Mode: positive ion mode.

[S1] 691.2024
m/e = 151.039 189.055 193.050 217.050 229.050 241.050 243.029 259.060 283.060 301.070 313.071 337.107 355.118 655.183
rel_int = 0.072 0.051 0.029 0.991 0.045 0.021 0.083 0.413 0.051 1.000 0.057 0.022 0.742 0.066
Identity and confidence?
Tentative formulas, best first: C36H35O14+, score 0.61; C24H39N2O21+, score 0.17. If right, neutral C36H34O14, [M+H]+. Assuming C36H35O14+: fragment formulas: 655.183 C36H31O12+, 355.118 C20H19O6+, 313.071 C17H13O6+, 301.070 C16H13O6+, 283.060 C16H11O5+, 259.060 C14H11O5+, 243.029 C13H7O5+, 229.050 C13H9O4+, 217.050 C12H9O4+, 189.055 C11H9O3+, 151.039 C8H7O3+. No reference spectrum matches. Observed at 4.2 min.

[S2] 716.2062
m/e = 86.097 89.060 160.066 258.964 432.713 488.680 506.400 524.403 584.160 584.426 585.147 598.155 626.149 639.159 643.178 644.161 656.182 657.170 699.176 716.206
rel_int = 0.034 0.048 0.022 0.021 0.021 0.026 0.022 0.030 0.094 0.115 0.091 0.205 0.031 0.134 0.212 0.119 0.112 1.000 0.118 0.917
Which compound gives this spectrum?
Tentative formulas, best first: C30H38NO19+, score 0.51. If right, neutral C30H34O19, [M+NH4]+. Assuming C30H38NO19+: assigned ions: 699.176 C30H35O19+, 657.170 C28H33O18+, 656.182 C28H34NO17+, 644.161 C30H30NO15+, 639.159 C28H31O17+, 598.155 C29H28NO13+, 585.147 C25H29O16+, 584.160 C25H30NO15+, 89.060 C4H9O2+. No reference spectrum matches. Observed at 4.2 min.

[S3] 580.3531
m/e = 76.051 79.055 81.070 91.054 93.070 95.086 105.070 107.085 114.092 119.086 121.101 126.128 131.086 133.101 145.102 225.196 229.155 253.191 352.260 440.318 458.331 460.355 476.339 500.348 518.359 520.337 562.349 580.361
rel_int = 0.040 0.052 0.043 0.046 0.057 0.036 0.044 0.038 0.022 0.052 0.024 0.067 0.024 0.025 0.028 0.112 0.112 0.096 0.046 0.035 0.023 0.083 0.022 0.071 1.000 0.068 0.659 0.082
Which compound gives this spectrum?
Low-mass fragments fit 126.128 C8H16N+, 119.086 C9H11+, 93.070 C7H9+, 79.055 C6H7+. No formula scored well. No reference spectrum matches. Observed at 3.9 min.

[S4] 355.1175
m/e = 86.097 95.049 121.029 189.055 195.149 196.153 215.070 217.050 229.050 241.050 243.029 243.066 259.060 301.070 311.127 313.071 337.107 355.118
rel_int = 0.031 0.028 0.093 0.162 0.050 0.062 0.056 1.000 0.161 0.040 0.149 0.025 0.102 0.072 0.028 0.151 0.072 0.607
ann = - - [C7H5O2+] [C11H9O3+] - - [C13H11O3+] [C12H9O4+] [C13H9O4+] - [C13H7O5+] - [C14H11O5+ loss of C6H8O] [C16H13O6+ loss of C4H6] - [C17H13O6+ loss of C3H6] [C20H17O5+ loss of H2O] [C20H19O6+ precursor]
What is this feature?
Ion C20H19O6+, likely [M+H]+ of C20H18O6; structure open. (p = 0.85). Observed at 4.1 min.

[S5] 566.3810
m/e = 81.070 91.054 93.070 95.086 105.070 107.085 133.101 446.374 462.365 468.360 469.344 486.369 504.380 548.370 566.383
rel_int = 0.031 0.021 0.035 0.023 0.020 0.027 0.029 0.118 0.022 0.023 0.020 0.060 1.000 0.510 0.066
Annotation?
Precursor loses H2O to 548.370. Tentative formulas, best first: C30H52N3O7+, score 0.86; C33H53NNaO5+, score 0.14. If right, neutral C30H51N3O7, [M+H]+. Assuming C30H52N3O7+: fragment formulas: 548.370 C30H50N3O6+, 504.380 C29H50N3O4+, 486.369 C29H48N3O3+, 446.374 C27H48N3O2+. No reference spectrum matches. Observed at 4.0 min.

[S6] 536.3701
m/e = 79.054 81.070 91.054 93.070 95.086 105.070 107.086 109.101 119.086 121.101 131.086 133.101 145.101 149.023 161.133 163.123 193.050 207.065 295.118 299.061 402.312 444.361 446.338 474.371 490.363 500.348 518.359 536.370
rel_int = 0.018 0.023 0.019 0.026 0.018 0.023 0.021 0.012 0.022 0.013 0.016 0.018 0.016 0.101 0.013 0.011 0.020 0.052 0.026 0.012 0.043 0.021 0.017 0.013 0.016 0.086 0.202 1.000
ann = [C6H7+] [C6H9+] [C7H7+] [C7H9+] [C7H11+] [C8H9+] [C8H11+] [C8H13+] [C9H11+] [C9H13+] [C10H11+] [C10H13+] [C11H13+] [C8H5O3+] [C12H17+] [C10H15N2+] [C10H9O4+] [C11H11O4+] [C15H19O6+] - [C24H40N3O2+] [C27H46N3O2+ loss of C2H4O4] [C26H44N3O3+ loss of C3H6O3] [C28H48N3O3+ loss of CH2O3] [C28H48N3O4+ loss of CH2O2] [C29H46N3O4+ loss of 2 H2O] [C29H48N3O5+ loss of H2O] [C29H50N3O6+ precursor]
Which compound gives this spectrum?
Ion C29H50N3O6+, likely [M+H]+ of C29H49N3O6; structure open. (p = 0.73). Observed at 4.0 min.

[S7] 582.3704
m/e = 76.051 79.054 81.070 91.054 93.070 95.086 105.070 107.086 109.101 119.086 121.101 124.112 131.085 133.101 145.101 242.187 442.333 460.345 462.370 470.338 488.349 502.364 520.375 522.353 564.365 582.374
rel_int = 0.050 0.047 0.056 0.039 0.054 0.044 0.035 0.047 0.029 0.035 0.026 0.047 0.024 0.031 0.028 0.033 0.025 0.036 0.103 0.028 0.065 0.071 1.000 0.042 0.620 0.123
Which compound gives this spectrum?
Low-mass fragments fit 93.070 C7H9+, 81.070 C6H9+. No formula scored well. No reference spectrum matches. Observed at 4.0 min.

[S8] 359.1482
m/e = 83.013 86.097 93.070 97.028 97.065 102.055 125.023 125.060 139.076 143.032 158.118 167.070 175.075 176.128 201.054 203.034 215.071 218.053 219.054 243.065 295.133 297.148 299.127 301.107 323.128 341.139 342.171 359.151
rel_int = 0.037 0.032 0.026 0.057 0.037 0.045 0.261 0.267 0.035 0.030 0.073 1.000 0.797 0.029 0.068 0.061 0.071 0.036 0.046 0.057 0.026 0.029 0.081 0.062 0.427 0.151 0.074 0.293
ann = - - - [C5H5O2+] - - [C6H5O3+] [C7H9O2+] - - - [C9H11O3+] [C11H11O2+] - [C12H9O3+] [C11H7O4+] [C13H11O3+] - - [C14H11O4+] - - [C18H19O4+ loss of C2H4O2] [C17H17O5+ loss of C3H6O] [C20H19O4+ loss of 2 H2O] [C20H21O5+ loss of H2O] - [C20H23O6+ precursor]
Best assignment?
Ion C20H23O6+, likely [M+H]+ of C20H22O6; structure open. (p = 0.84). Observed at 4.0 min.

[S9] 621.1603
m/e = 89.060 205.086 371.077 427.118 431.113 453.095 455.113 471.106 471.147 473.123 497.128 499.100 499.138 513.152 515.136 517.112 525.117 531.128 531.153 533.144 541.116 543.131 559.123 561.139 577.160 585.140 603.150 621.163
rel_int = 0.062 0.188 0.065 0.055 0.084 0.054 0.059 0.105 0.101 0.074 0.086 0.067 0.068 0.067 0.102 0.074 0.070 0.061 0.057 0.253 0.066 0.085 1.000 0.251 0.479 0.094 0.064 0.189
ann = [C4H9O2+] [C12H13O3+] [C19H15O8+] [C26H19O6+] [C25H19O7+] - [C27H19O7+] [C27H19O8+] - [C27H21O8+] - - [C29H23O8+] [C30H25O8+] [C29H23O9+] [C28H21O10+] [C30H21O9+ loss of C2H8O4] [C29H23O10+ loss of C3H6O3] - [C29H25O10+ loss of C3H4O3] [C30H21O10+ loss of C2H8O3] [C30H23O10+ loss of C2H6O3] [C30H23O11+ loss of C2H6O2] [C30H25O11+ loss of C2H4O2] - [C32H25O11+ loss of 2 H2O] [C32H27O12+ loss of H2O] [C32H29O13+ precursor]
What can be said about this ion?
Tentative composition C32H29O13+. (p = 0.70). Observed at 4.1 min.

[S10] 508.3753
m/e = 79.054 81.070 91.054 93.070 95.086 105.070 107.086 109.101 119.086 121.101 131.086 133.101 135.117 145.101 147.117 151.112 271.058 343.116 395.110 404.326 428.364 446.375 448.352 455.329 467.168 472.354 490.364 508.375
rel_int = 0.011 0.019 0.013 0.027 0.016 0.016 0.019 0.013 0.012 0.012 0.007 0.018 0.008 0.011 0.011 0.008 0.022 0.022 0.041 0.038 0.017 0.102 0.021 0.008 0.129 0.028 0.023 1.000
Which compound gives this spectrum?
Precursor loses H2O to 490.364, 2 H2O to 472.354. Low-mass fragments fit 147.117 C11H15+, 145.101 C11H13+, 135.117 C10H15+, 133.101 C10H13+, 131.086 C10H11+, 121.101 C9H13+, 119.086 C9H11+, 109.101 C8H13+, 107.086 C8H11+, 105.070 C8H9+, 95.086 C7H11+, 93.070 C7H9+, 91.054 C7H7+, 81.070 C6H9+, 79.054 C6H7+. No formula scored well. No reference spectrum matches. Observed at 4.2 min.

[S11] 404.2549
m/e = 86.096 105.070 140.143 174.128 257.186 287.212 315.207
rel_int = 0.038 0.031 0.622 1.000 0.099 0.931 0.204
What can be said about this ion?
Tentative formulas, best first: C22H34N3O4+, score 0.66. If right, neutral C22H33N3O4, [M+H]+. Assuming C22H34N3O4+: fragment formulas: 315.207 C19H27N2O2+, 287.212 C18H27N2O+, 257.186 C13H25N2O3+, 174.128 C12H16N+, 140.143 C9H18N+. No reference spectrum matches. Observed at 3.9 min.

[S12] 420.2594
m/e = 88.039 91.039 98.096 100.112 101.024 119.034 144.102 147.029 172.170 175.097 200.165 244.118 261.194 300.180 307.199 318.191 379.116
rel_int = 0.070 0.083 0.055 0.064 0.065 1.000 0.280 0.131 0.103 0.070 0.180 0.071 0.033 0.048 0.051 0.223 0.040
ann = [C3H6NO2+] [C3H7O3+] [C6H12N+] [C6H14N+] [C4H5O3+] [C4H7O4+] [C7H14NO2+] [C5H7O5+] [C10H22NO+] [C8H15O4+] [C11H22NO2+] [C11H18NO5+] - [C15H26NO5+] - [C15H28NO6+] -
What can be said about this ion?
Tentative composition C20H38NO8+. (p = 0.81). Observed at 4.0 min.
Candidates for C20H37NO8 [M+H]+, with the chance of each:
C#CCOCCOCCOCCOCCOCCOCCNC(=O)OC(C)(C)C (0.12)
not listed (0.88)

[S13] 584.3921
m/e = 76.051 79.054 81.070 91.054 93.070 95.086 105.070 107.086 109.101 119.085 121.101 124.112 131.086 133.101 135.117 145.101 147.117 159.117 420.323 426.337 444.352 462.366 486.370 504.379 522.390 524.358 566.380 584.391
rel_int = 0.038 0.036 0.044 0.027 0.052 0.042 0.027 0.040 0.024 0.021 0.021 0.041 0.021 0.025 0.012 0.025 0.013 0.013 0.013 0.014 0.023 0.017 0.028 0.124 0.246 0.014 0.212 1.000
ann = - [C6H7+] [C6H9+] [C7H7+] [C7H9+] [C7H11+] [C8H9+] [C8H11+] [C8H13+] [C9H11+] [C9H13+] [C8H14N+] [C10H11+] [C10H13+] [C10H15+] [C11H13+] [C11H15+] [C12H15+] [C27H43NNaO+] [C28H44NO2+] - - - - - - [C33H53NNaO5+ loss of H2O] [C33H55NNaO6+ precursor]
What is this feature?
Tentative composition C33H55NNaO6+. (p = 0.65). Observed at 3.9 min.

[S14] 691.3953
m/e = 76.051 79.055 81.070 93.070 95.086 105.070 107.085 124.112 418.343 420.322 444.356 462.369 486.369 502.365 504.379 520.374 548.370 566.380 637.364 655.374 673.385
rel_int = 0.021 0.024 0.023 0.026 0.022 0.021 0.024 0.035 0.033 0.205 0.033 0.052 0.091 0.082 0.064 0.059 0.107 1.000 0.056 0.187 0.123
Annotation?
Precursor loses H2O to 673.385, 2 H2O to 655.374. No formula scored well. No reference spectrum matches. Observed at 3.9 min.

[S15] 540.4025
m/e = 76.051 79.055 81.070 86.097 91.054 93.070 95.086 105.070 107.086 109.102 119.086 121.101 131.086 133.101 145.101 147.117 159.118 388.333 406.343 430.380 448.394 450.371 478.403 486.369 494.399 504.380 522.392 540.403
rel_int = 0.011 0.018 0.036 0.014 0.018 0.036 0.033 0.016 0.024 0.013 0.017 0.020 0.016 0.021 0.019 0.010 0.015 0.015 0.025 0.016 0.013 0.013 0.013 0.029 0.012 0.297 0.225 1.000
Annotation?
Precursor loses H2O to 522.392, 2 H2O to 504.380. Tentative formulas, best first: C27H59NO7P+, score 0.59; C29H54N3O6+, score 0.27; C32H55NNaO4+, score 0.08. If right, neutral C27H58NO7P, [M+H]+. Assuming C27H59NO7P+: fragment formulas: 522.392 C27H57NO6P+, 504.380 C27H55NO5P+, 494.399 C26H57NO5P+, 486.369 C27H53NO4P+, 478.403 C26H57NO4P+, 450.371 C24H53NO4P+, 448.394 C25H55NO3P+, 406.343 C22H49NO3P+, 159.118 C12H15+, 145.101 C11H13+, 133.101 C10H13+, 131.086 C10H11+, 121.101 C9H13+, 119.086 C9H11+, 109.102 C8H13+, 107.086 C8H11+, 105.070 C8H9+, 95.086 C7H11+, 93.070 C7H9+, 91.054 C7H7+, 86.097 C5H12N+, 81.070 C6H9+, 79.055 C6H7+. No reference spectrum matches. Observed at 4.0 min.

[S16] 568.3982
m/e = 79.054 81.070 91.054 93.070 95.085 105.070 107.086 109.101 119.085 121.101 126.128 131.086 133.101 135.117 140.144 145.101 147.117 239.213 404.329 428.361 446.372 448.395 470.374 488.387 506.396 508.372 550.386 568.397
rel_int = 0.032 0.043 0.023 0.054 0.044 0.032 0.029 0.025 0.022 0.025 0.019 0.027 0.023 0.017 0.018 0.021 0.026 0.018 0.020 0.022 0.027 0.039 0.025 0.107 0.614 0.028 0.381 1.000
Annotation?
Precursor loses H2O to 550.386. Tentative formulas, best first: C30H54N3O7+, score 0.71; C33H55NNaO5+, score 0.12. If right, neutral C30H53N3O7, [M+H]+. Assuming C30H54N3O7+: main product ions: 550.386 C30H52N3O6+, 506.396 C29H52N3O4+, 488.387 C29H50N3O3+, 147.117 C11H15+, 131.086 C10H11+, 121.101 C9H13+, 109.101 C8H13+, 107.086 C8H11+, 105.070 C8H9+, 95.085 C7H11+, 93.070 C7H9+, 81.070 C6H9+, 79.054 C6H7+. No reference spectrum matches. Observed at 3.9 min.

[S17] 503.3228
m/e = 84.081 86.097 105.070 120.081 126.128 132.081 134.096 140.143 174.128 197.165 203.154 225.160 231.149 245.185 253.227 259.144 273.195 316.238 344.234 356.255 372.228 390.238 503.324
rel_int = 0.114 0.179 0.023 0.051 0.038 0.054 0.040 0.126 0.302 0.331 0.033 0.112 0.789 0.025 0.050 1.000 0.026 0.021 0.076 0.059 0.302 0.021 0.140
ann = [C5H10N+] [C5H12N+] - [C8H10N+] - [C9H10N+] [C9H12N+] [C9H18N+] [C12H16N+] [C11H21N2O+] - [C12H21N2O2+] [C14H19N2O+] - [C15H29N2O+] [C15H19N2O2+] - - [C20H30N3O2+] [C18H34N3O4+] [C21H30N3O3+] - [C27H43N4O5+ precursor]
What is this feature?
Ion C27H43N4O5+, likely [M+H]+ of C27H42N4O5; structure open. Class: Carboxylic acids and derivatives. (p = 0.84). Observed at 3.9 min.

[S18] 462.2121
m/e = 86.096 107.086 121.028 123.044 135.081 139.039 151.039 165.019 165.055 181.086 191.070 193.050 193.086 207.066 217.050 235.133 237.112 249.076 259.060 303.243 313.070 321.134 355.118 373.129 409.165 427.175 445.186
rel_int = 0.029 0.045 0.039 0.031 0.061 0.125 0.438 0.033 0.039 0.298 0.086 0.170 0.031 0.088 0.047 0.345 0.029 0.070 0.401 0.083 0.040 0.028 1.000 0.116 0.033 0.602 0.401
ann = - [C8H11+] - - [C9H11O+] [C7H7O3+] [C8H7O3+] - - [C10H13O3+] [C11H11O3+] [C10H9O4+] - [C11H11O4+] [C12H9O4+] [C14H19O3+] - [C13H13O5+] [C14H11O5+] - - - - [C20H21O7+ loss of C4H11NO] - [C24H27O7+ loss of H2O + NH3] [C24H29O8+ loss of NH3]
Annotation?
Tentative composition C24H32NO8+. Class: Benzopyrans. (p = 0.85). Observed at 4.2 min.

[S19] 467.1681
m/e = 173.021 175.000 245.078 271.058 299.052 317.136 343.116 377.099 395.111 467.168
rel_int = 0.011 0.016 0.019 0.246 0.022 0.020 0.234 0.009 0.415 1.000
ann = - - [C12H14NaO4+] [C13H12NaO5+] [C14H12NaO6+] [C16H22NaO5+] [C17H20NaO6+] - [C20H20NaO7+ loss of C4H8O] [C24H28NaO8+ precursor]
What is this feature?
Ion C24H28NaO8+, likely [M+Na]+ of C24H28O8; structure open. Class: Benzene and substituted derivatives. (p = 0.87). Observed at 4.2 min.

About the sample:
Source: Amycolatopsis
Mass spectrometer: Q-Exactive
Preparation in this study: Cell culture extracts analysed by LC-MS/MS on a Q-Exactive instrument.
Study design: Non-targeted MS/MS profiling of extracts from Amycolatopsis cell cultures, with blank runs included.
Run details: material: cell culture extract; method: Q-Exactive LC-MS/MS
Title: Amycolatopsis Extracts
